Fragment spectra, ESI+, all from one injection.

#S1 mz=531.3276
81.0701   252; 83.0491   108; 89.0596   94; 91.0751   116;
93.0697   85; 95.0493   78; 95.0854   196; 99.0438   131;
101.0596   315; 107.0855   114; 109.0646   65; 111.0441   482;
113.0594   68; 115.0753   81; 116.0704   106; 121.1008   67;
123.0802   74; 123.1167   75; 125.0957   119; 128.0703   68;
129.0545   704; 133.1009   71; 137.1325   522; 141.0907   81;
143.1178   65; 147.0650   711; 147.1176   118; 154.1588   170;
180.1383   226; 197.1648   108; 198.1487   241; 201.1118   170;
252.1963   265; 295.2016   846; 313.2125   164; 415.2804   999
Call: Best ion formula, uncertain: C26H47N2O9+. RT 274 s.

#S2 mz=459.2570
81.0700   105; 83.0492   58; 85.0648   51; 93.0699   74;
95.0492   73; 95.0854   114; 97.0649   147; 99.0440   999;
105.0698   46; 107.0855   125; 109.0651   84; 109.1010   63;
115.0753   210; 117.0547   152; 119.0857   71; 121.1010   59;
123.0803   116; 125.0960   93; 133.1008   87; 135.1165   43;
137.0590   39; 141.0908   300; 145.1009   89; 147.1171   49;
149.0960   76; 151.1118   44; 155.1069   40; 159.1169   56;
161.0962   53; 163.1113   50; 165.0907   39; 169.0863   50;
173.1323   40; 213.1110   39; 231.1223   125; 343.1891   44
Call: Best ion formula, uncertain: C23H39O9+. A better scan would help confirm this. RT 274 s.

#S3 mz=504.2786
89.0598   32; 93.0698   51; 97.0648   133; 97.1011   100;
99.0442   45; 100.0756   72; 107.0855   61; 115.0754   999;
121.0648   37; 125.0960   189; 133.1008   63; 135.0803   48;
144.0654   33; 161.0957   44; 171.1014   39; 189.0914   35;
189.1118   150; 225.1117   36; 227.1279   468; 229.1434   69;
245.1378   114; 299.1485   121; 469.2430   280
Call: C24H42NO10+; most likely C24H38O10 as [M+NH4]+. No structure assigned. A better scan would help confirm this. RT 274 s.

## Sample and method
Organism listed for the study: Homo sapiens
Mass spectrometer: Q Exactive
Preparation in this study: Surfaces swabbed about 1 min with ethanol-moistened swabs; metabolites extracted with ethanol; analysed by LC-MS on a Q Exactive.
Setting: house
Extract: ethanol
Material: surface swab
Dataset: Homechem LCMS data
